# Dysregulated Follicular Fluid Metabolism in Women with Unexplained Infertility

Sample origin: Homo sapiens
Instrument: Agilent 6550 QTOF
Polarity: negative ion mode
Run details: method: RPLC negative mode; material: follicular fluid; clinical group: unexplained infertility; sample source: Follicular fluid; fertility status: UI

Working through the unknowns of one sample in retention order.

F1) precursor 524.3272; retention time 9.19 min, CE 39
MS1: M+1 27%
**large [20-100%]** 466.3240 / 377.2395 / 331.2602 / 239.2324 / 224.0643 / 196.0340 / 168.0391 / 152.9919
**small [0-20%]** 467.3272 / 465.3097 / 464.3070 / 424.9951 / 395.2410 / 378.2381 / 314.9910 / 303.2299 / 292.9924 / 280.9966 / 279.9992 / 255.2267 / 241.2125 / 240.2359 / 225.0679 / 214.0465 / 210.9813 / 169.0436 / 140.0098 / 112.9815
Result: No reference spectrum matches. No confident formula. Losses from the precursor: C2H4O2 to 464.3070.

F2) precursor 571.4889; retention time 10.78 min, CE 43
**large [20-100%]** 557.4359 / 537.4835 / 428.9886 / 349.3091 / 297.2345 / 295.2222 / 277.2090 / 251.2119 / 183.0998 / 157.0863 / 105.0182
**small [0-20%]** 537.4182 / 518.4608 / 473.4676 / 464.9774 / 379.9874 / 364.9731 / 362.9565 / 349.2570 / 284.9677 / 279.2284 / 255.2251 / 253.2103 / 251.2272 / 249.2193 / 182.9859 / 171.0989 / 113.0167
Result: Best ion formula, uncertain: C34H67O6-. Much of the strong signal is not assigned to this ion.

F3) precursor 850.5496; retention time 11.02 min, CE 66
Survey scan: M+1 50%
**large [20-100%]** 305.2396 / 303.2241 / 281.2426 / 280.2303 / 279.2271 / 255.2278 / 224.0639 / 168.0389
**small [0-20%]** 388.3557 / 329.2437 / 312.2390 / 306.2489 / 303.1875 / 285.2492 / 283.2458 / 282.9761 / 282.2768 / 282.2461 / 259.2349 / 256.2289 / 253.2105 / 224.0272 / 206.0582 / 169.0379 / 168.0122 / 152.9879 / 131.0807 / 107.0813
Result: Best ion formula, uncertain: C47H81NO10P-. This scan alone may not settle the call.

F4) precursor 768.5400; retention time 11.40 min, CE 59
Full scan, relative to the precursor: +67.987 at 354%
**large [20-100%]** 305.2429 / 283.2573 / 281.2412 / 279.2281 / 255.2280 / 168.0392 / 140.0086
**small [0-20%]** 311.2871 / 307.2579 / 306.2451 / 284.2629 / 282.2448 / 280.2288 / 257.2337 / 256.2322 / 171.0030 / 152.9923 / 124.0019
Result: Best ion formula, uncertain: C43H77NO8P-. What was isolated is the M+2 isotope of that ion.

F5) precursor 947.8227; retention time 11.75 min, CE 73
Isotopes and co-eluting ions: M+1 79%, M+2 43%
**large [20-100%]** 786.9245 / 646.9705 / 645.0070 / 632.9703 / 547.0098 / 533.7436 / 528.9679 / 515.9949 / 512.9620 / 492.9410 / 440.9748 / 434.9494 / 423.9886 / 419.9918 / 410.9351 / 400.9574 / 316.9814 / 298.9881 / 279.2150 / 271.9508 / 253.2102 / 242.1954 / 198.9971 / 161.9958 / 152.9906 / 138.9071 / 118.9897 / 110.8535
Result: Best ion formula, uncertain: C59H111O8-. Much of the strong signal is not assigned to this ion.

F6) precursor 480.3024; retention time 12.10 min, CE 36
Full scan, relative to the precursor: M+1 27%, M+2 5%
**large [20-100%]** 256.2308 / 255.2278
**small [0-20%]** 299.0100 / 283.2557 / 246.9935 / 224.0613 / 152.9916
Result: Best ion formula, uncertain: C23H47NO7P-. Much of the strong signal is not assigned to this ion.

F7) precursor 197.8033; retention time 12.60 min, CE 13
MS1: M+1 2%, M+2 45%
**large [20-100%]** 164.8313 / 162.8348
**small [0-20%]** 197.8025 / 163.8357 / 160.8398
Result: Likely inorganic or metal-containing ion.
